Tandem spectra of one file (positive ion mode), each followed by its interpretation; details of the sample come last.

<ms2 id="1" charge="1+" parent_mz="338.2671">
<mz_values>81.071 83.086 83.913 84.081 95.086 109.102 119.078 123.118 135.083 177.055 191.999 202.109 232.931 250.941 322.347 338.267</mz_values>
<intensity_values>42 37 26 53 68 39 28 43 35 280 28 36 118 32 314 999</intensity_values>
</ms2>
Low-mass fragments fit 123.118 C9H15+, 95.086 C7H11+, 84.081 C5H10N+, 83.086 C6H11+, 81.071 C6H9+. Elutes at 4.3 min.

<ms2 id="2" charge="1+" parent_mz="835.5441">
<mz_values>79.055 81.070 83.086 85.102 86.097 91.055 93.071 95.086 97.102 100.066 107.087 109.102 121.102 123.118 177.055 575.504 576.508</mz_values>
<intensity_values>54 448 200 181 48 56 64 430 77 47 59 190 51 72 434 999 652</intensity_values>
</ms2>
Low-mass fragments fit 109.102 C8H13+, 97.102 C7H13+, 95.086 C7H11+, 93.071 C7H9+, 91.055 C7H7+, 85.102 C6H13+, 83.086 C6H11+, 81.070 C6H9+, 79.055 C6H7+. Elutes at 4.3 min.

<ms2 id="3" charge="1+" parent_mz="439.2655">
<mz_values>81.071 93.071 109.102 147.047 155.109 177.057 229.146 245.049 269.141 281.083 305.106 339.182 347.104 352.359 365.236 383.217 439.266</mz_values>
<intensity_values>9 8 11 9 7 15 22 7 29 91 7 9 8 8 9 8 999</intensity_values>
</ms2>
Low-mass fragments fit 109.102 C8H13+, 93.071 C7H9+, 81.071 C6H9+. Elutes at 4.3 min.

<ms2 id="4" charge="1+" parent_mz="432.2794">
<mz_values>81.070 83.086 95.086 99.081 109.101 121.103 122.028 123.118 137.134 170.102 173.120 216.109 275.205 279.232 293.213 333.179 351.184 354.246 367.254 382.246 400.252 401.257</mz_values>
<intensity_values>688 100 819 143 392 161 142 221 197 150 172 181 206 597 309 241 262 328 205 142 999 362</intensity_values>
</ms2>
Precursor loses CH4O to 400.252. Low-mass fragments fit 109.101 C8H13+, 99.081 C6H11O+, 95.086 C7H11+, 83.086 C6H11+, 81.070 C6H9+. Elutes at 4.3 min.

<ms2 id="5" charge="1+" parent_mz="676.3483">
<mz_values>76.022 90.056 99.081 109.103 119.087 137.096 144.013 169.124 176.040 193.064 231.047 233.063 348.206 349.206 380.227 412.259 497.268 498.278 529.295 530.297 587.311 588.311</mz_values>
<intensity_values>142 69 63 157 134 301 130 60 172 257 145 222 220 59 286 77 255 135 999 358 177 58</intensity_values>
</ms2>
Best ion formula, uncertain: C31H54N3O11S+. Estimated probability 0.63. Elutes at 4.3 min.
Peaks:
- 529.295 C26H45N2O7S+
- 498.278 C28H40N3O3S+
- 349.206 C17H33O5S+
- 348.206 C22H26N3O+
- 176.040 C9H8N2S+•
- 144.013 CH6NO7+
- 137.096 C9H13O+
- 99.081 C6H11O+
- 90.056 C3H8NO2+
- 76.022 C2H6NS+

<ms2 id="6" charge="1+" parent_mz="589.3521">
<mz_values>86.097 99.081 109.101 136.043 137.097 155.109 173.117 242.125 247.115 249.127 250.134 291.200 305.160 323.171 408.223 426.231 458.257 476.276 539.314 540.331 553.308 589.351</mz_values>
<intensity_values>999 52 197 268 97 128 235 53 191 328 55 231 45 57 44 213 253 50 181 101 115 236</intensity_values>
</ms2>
Low-mass fragments fit 109.101 C8H13+, 99.081 C6H11O+, 86.097 C5H12N+. Elutes at 4.4 min.

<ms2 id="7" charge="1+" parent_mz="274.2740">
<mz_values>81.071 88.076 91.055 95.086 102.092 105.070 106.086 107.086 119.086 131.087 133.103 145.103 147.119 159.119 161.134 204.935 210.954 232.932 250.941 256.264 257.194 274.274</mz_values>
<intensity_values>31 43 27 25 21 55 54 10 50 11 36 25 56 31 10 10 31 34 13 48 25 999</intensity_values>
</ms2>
Ion formula C16H36NO2+; adduct and structure open. Elutes at 4.4 min.

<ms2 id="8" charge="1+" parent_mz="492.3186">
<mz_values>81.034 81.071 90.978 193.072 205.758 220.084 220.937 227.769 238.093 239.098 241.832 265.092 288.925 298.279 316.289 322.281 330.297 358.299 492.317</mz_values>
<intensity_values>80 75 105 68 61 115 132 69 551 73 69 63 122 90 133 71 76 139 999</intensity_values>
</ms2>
Precursor loses C6H8O6 to 316.289. Low-mass fragments fit 81.071 C6H9+, 81.034 C5H5O+. Elutes at 4.5 min.

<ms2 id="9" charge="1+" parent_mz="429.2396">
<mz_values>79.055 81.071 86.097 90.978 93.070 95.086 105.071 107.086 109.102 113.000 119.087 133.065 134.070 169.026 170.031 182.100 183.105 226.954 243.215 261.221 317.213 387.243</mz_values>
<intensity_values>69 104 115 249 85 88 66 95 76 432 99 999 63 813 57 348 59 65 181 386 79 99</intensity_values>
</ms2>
Low-mass fragments fit 109.102 C8H13+, 107.086 C8H11+, 105.071 C8H9+, 95.086 C7H11+, 93.070 C7H9+, 86.097 C5H12N+, 81.071 C6H9+, 79.055 C6H7+. Elutes at 4.5 min.

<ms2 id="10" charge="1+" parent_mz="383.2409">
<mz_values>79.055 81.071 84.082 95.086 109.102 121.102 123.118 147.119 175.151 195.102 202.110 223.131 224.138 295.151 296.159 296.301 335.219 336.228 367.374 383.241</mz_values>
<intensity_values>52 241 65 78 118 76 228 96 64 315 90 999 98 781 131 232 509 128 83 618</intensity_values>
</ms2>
Ion C19H36NaO6+, likely [M+Na]+ of C19H36O6; structure open. This ion alone may not settle the call. Estimated probability 0.81. Elutes at 4.5 min.
Peaks:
- 383.241 precursor
- 335.219 C18H32NaO4+ loss of CH4O2
- 295.151 C14H24NaO5+ loss of C5H12O
- 223.131 C11H20NaO3+
- 195.102 C11H15O3+
- 121.102 C9H13+
- 109.102 C8H13+
- 95.086 C7H11+
- 81.071 C6H9+
- 79.055 C6H7+

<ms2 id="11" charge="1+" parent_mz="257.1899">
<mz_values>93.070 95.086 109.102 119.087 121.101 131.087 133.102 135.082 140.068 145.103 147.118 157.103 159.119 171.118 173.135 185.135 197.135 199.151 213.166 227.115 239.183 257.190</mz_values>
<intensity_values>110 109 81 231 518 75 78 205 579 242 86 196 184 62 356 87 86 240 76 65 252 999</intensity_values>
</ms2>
Ion formula C18H25O+; adduct and structure open. This ion alone may not settle the call. Elutes at 4.6 min.

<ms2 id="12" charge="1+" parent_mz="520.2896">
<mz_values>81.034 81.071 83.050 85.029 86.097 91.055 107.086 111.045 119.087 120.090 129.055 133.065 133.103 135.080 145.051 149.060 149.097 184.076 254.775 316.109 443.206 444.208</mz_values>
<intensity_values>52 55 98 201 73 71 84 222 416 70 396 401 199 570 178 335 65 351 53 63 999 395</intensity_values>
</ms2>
Low-mass fragments fit 107.086 C8H11+, 91.055 C7H7+, 86.097 C5H12N+, 85.029 C4H5O2+, 83.050 C5H7O+, 81.071 C6H9+, 81.034 C5H5O+. Elutes at 4.7 min.

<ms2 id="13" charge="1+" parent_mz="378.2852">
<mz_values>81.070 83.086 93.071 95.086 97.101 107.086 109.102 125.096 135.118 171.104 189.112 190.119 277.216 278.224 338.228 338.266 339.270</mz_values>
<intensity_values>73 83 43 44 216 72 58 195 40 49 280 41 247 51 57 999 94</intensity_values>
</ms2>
Best ion formula, uncertain: C19H40NO6+. A better scan would help confirm this. Elutes at 4.7 min.

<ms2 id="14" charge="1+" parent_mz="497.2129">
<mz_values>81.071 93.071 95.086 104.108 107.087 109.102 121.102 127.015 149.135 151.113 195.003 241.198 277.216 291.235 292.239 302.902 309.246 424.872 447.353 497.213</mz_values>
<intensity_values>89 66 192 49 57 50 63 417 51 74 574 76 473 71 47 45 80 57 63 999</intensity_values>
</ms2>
Best ion formula, uncertain: C26H34NaO8+. A better scan would help confirm this. Estimated probability 0.86. Elutes at 4.7 min.
Peaks:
- 497.213 precursor
- 277.216 C18H29O2+
- 127.015 C7H4NaO+
- 121.102 C9H13+
- 109.102 C8H13+
- 95.086 C7H11+
- 93.071 C7H9+
- 81.071 C6H9+

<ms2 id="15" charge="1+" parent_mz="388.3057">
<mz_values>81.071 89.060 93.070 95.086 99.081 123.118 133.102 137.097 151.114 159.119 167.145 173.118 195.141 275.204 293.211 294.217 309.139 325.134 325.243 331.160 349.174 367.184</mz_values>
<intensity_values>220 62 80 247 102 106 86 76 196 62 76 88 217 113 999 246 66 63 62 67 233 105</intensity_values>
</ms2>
Best ion formula, uncertain: C21H42NO5+. Estimated probability 0.53. Elutes at 4.7 min.
Peaks:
- 294.217 C18H30O3+•
- 293.211 C18H29O3+ loss of C3H13NO2
- 173.118 C9H17O3+
- 137.097 C9H13O+
- 133.102 C10H13+
- 123.118 C9H15+
- 99.081 C6H11O+
- 95.086 C7H11+
- 93.070 C7H9+
- 81.071 C6H9+

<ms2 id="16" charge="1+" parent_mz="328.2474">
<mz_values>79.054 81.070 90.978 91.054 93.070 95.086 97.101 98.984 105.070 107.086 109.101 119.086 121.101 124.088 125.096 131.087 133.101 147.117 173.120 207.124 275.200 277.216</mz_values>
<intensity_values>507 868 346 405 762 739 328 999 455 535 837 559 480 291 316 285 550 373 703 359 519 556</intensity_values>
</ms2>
Ion formula C18H34NO4+; adduct and structure open. Estimated probability 1.00. Elutes at 4.7 min.
Peaks:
- 275.200 C18H27O2+ loss of 2 H2O + NH3
- 173.120 C12H15N+•
- 147.117 C11H15+
- 133.101 C10H13+
- 125.096 C8H13O+
- 121.101 C9H13+
- 119.086 C9H11+
- 109.101 C8H13+
- 107.086 C8H11+
- 105.070 C8H9+
- 97.101 C7H13+
- 95.086 C7H11+
- 93.070 C7H9+
- 91.054 C7H7+
- 81.070 C6H9+
- 79.054 C6H7+

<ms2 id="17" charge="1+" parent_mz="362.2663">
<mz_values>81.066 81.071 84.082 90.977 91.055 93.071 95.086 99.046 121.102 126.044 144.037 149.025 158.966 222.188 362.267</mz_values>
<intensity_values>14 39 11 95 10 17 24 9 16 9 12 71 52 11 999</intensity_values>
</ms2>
Low-mass fragments fit 121.102 C9H13+, 95.086 C7H11+, 93.071 C7H9+, 91.055 C7H7+, 84.082 C5H10N+, 81.071 C6H9+. Elutes at 4.8 min.

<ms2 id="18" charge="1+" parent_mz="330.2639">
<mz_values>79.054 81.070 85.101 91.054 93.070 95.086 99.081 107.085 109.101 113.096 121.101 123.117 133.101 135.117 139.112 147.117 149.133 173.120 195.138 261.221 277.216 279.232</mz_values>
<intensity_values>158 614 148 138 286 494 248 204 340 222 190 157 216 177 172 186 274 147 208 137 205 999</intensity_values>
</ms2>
Ion C18H36NO4+, likely [M+NH4]+ of C18H32O4; structure open. Estimated probability 0.95. Elutes at 4.8 min.
Peaks:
- 277.216 C18H29O2+ loss of 2 H2O + NH3
- 173.120 C12H15N+•
- 149.133 C11H17+
- 147.117 C11H15+
- 139.112 C9H15O+
- 135.117 C10H15+
- 133.101 C10H13+
- 123.117 C9H15+
- 121.101 C9H13+
- 113.096 C7H13O+
- 109.101 C8H13+
- 107.085 C8H11+
- 99.081 C6H11O+
- 95.086 C7H11+
- 93.070 C7H9+
- 91.054 C7H7+
- 85.101 C6H13+
- 81.070 C6H9+
- 79.054 C6H7+

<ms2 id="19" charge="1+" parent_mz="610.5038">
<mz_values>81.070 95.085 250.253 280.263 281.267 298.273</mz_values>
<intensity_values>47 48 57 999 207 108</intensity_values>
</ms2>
Tentatively the lipid Cer 36:3;O5 (C36H67NO6, [M+H]+). Estimated probability 0.65. Elutes at 4.9 min.
Peaks:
- 298.273 C18H36NO2+
- 280.263 C18H34NO+
- 250.253 C17H32N+
- 95.085 C7H11+
- 81.070 C6H9+

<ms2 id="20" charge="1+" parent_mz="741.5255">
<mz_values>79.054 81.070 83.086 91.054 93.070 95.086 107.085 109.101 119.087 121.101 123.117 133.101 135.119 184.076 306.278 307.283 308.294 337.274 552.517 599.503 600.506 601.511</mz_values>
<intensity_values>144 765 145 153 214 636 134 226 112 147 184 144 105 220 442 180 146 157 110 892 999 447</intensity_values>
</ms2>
Ion formula C41H75NO8P+; adduct and structure open. Class: Glycerophospholipids. What was isolated is the M+1 isotope of that ion. Estimated probability 0.94. Elutes at 4.9 min.

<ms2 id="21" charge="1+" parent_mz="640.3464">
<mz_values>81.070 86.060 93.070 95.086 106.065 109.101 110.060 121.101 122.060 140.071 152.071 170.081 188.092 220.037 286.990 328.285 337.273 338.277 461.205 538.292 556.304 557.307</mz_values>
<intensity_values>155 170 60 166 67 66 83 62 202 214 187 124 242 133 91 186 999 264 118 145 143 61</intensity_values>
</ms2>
[M+H]+ of C29H54NO12P; a weak lead is CCCCCC=CCC=CCCCCCCCC(=O)OCC(O)COP(=O)(O)OCCNCC1(O)OCC(O)C(O)C1O or something close to it. Class: Glycerophospholipids. Estimated probability 0.51. Elutes at 4.9 min.
Peaks:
- 556.304 C28H47NO8P+ loss of CH8O4
- 538.292 C28H45NO7P+
- 337.273 C21H37O3+
- 328.285 C19H38NO3+
- 220.037 C7H11NO5P+
- 188.092 C8H14NO4+
- 170.081 C8H12NO3+
- 152.071 C8H10NO2+
- 140.071 C7H10NO2+
- 122.060 C7H8NO+
- 121.101 C9H13+
- 110.060 C6H8NO+
- 109.101 C8H13+
- 106.065 C7H8N+
- 95.086 C7H11+
- 93.070 C7H9+
- 86.060 C4H8NO+
- 81.070 C6H9+
Candidates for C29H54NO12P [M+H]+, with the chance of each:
- CCCCCC=CCC=CCCCCCCCC(=O)OCC(O)COP(=O)(O)OCCNCC1(O)OCC(O)C(O)C1O: 0.44
- CCCCCC=CCC=CCCCCCCCC(=O)OC(CO)COP(=O)(O)OCCNCC1(O)OCC(O)C(O)C1O: 0.27
- Hexosyl LPE 18:2, CCCCCC=CCC=CCCCCCCCC(=O)OC(CO)COP(=O)(O)OCCNC1OC(CO)C(O)C(O)C1O: 0.06
- none of these: 0.23

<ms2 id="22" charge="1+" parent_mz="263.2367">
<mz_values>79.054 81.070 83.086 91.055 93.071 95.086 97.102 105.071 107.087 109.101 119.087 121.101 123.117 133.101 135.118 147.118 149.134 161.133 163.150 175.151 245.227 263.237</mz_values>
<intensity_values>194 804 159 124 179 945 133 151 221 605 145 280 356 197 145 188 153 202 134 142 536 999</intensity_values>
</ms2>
Ion formula C18H31O+; adduct and structure open. Class: Fatty Acyls. Estimated probability 1.00. Elutes at 4.9 min.
Peaks:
- 263.237 precursor
- 245.227 C18H29+ loss of H2O
- 161.133 C12H17+
- 147.118 C11H15+
- 133.101 C10H13+
- 123.117 C9H15+
- 121.101 C9H13+
- 109.101 C8H13+
- 97.102 C7H13+
- 95.086 C7H11+
- 91.055 C7H7+
- 83.086 C6H11+
- 81.070 C6H9+
- 79.054 C6H7+

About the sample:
Organism: Zea mays with Bacillus subtilis
Mass spectrometer: Q-Exactive
Preparation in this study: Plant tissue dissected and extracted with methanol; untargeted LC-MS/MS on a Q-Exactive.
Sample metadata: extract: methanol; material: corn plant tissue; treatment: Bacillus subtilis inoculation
Project: Corn-Bacillus Interaction V
Tags: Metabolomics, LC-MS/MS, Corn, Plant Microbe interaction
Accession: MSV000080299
